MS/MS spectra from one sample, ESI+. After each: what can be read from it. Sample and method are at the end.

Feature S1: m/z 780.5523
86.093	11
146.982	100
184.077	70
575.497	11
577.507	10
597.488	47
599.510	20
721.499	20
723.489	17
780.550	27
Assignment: Tentatively the lipid PC 34:2 (C42H80NO8P, [M+Na]+). (p = 0.54). It comes off at 679 s.
Fragment ions: 146.982 = C2H5NaO4P+; 723.489 = C39H73NaO8P+; 780.550 = C42H80NNaO8P+ (precursor)

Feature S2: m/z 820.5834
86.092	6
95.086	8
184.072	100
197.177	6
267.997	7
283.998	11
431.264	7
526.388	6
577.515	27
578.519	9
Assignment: Tentative composition C47H83NO8P+. (p = 0.80). It comes off at 593 s.
Fragment ions: 95.086 = C7H11+; 577.515 = C37H69O4+

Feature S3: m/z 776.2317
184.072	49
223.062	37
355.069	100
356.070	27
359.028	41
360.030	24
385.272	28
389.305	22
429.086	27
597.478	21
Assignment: Reads as siloxane background ion. (p = 0.95). It comes off at 616 s.

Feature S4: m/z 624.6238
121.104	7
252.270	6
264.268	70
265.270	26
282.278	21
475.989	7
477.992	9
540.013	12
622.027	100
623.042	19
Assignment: Tentative composition C40H82NO3+. This scan alone may not settle the call. Some main peaks are unassigned, so the spectrum may be mixed. It comes off at 638 s.

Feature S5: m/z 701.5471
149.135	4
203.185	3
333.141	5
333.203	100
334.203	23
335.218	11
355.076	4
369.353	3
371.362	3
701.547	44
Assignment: Formula candidates: C42H73N2O6+ (score 0.10, explains 69%). It comes off at 701 s.

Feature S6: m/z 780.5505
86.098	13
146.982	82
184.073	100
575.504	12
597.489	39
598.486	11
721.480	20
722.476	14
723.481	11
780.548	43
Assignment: Tentative composition C42H80NNaO8P+. Likely class: Glycerophospholipids. (p = 0.62). It comes off at 789 s.
Fragment ions: 146.982 = C2H5NaO4P+; 721.480 = C39H71NaO8P+; 722.476 = C38H70NNaO8P+; 780.548 = C42H80NNaO8P+ (precursor)

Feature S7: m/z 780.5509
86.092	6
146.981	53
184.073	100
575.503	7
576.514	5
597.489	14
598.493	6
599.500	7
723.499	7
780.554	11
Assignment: Tentative composition C42H80NNaO8P+. (p = 0.62). It comes off at 645 s.
Fragment ions: 146.981 = C2H5NaO4P+; 597.489 = C39H65O4+; 780.554 = C42H80NNaO8P+ (precursor)

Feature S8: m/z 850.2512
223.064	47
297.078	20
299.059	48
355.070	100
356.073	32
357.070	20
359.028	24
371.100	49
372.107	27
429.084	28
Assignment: Reads as siloxane background ion. (p = 0.95). It comes off at 647 s.

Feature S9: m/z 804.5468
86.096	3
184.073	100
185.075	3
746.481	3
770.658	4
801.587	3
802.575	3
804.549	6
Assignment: Tentative composition C46H79NO8P+. This scan alone may not settle the call. (p = 0.62). It comes off at 640 s.

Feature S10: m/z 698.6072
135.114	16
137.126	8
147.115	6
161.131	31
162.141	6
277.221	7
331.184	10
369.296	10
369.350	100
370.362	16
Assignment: Tentatively the lipid CE 18:2;O2 (C45H76O4, [M+NH4]+). (p = 0.58). It comes off at 617 s.
Fragment ions: 147.115 = C11H15+; 161.131 = C12H17+; 369.296 = C22H41O4+; 369.350 = C27H45+

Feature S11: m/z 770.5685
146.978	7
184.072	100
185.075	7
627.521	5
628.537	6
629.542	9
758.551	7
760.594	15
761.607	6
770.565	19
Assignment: Tentative composition C43H81NO8P+. (p = 0.85). It comes off at 494 s.
Fragment ions: 628.537 = C37H75NO4P+; 770.565 = C43H81NO8P+ (precursor)

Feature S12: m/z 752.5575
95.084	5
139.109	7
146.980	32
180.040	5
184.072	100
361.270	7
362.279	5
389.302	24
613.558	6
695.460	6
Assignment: Likely formula C43H78NO7P ([M+H]+, ion C43H79NO7P+). (p = 0.79). It comes off at 574 s.
Fragment ions: 95.084 = C7H11+; 180.040 = C5H11NO4P+; 361.270 = C23H37O3+; 362.279 = C19H41NO3P+; 389.302 = C25H41O3+; 613.558 = C41H73O3+

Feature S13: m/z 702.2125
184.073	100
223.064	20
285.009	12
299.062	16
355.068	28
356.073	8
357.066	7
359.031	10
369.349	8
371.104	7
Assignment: Reads as siloxane background ion. (p = 0.95). It comes off at 585 s.

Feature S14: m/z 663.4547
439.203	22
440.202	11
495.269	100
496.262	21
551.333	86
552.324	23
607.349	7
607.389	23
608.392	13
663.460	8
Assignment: Likely Tris(2,4-di-tert-butylphenyl)phosphate, CC(C)(C)c1ccc(OP(=O)(Oc2ccc(C(C)(C)C)cc2C(C)(C)C)Oc2ccc(C(C)(C)C)cc2C(C)(C)C)c(C(C)(C)C)c1 (C42H63O4P, [M+H]+). It comes off at 708 s.

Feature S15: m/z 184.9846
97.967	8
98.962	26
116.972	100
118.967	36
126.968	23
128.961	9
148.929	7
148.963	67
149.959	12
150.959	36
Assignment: Reads as inorganic or metal-containing ion. (p = 0.80). It comes off at 801 s.

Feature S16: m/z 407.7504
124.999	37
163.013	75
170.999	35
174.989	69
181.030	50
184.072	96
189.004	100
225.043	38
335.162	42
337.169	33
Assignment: No confident match or formula. It comes off at 798 s.

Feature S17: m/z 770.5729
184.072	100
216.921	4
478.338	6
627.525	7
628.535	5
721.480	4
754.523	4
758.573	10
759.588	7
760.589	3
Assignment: Tentative composition C43H81NO8P+. (p = 0.71). It comes off at 797 s.

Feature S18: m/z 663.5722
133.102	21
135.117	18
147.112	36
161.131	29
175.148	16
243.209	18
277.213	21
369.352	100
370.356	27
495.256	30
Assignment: Likely formula C45H74O3 ([M+H]+, ion C45H75O3+). (p = 0.74). It comes off at 605 s.
Fragment ions: 135.117 = C10H15+; 161.131 = C12H17+; 175.148 = C13H19+; 243.209 = C18H27+; 277.213 = C18H29O2+; 369.352 = C27H45+
Ranked candidates for C45H74O3 [M+H]+: 15% CCCCCCc1ccc(CCCCCCCC(=O)OC2CCC3(C)C(=CCC4C3CCC3(C)C(C(C)CCCC(C)C)CCC43)C2)o1; 10% CCCCCCCc1ccc(CCCCCCC(=O)OC2CCC3(C)C(=CCC4C3CCC3(C)C(C(C)CCCC(C)C)CCC43)C2)o1; 7% CCCCCc1oc(CCCCCCC(=O)OC2CCC3(C)C(=CCC4C3CCC3(C)C(C(C)CCCC(C)C)CCC43)C2)c(C)c1C; 6% CCCCCc1ccc(CCCCCCCCC(=O)OC2CCC3(C)C(=CCC4C3CCC3(C)C(C(C)CCCC(C)C)CCC43)C2)o1; 4% CCCc1oc(CCCCCCCCC(=O)OC2CCC3(C)C(=CCC4C3CCC3(C)C(C(C)CCCC(C)C)CCC43)C2)c(C)c1C; 58% none of these

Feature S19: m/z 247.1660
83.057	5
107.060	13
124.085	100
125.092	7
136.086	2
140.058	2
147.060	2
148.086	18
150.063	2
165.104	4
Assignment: Tentative composition C12H19N6+. (p = 0.74). It comes off at 797 s.
Fragment ions: 107.060 = C6H7N2+; 124.085 = C6H10N3+; 148.086 = C8H10N3+

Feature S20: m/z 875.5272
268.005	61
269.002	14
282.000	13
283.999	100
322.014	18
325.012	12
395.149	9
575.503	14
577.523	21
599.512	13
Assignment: No annotation. It comes off at 596 s.

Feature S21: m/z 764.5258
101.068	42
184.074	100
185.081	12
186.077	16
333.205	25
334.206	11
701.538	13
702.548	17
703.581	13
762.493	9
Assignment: Tentative composition C43H75NO8P+. (p = 0.58). It comes off at 710 s.
Fragment ions: 185.081 = C9H13O4+; 333.205 = C20H29O4+

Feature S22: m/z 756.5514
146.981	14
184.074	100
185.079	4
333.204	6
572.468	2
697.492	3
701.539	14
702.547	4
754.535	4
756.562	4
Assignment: Likely formula C42H78NO8P ([M+H]+, ion C42H79NO8P+). (p = 0.93). It comes off at 705 s.
Fragment ions: 333.204 = C20H29O4+; 702.547 = C39H77NO7P+

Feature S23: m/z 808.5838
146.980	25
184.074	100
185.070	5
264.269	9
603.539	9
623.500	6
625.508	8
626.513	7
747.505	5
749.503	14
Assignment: Tentative composition C44H84NNaO8P+. Another ion of the same compound would help confirm this. (p = 0.83). It comes off at 767 s.
Fragment ions: 264.269 = C18H34N+; 749.503 = C41H75NaO8P+

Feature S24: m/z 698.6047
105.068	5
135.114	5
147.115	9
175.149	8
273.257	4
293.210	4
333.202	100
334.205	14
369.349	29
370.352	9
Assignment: Tentatively the lipid CE 18:2;O2 (C45H76O4, [M+NH4]+). Another ion of the same compound would help confirm this. (p = 0.62). It comes off at 718 s.
Fragment ions: 147.115 = C11H15+; 175.149 = C13H19+; 273.257 = C20H33+; 293.210 = C18H29O3+; 333.202 = C20H29O4+; 369.349 = C27H45+

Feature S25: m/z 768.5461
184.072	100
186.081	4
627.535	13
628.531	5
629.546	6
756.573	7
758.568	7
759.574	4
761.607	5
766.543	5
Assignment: Tentative composition C43H79NO8P+. It comes off at 494 s.
Fragment ions: 627.535 = C41H71O4+; 628.531 = C40H70NO4+

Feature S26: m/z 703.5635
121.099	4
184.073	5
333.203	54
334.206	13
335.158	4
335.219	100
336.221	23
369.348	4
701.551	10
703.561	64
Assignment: Tentatively the lipid CE 18:2;O2 (C45H76O4, [M+Na]+). (p = 0.51). It comes off at 722 s.

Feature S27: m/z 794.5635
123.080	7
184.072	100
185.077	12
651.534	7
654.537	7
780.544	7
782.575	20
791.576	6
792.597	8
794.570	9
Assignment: Tentative composition C45H81NO8P+. (p = 0.71). It comes off at 514 s.
Fragment ions: 123.080 = C8H11O+; 794.570 = C45H81NO8P+ (precursor)

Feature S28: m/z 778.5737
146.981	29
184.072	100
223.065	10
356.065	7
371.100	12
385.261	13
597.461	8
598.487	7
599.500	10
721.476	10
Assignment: Tentative composition C45H81NO7P+. (p = 0.74). It comes off at 620 s.
Fragment ions: 599.500 = C39H67O4+

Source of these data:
MS platform: maXis
Study design: Blood samples from antibiotic-treated mice were profiled by mass spectrometry.
Run type: blank
Method: maXis qTOF
Data set: Antibiotic Mice blood 2.11.19
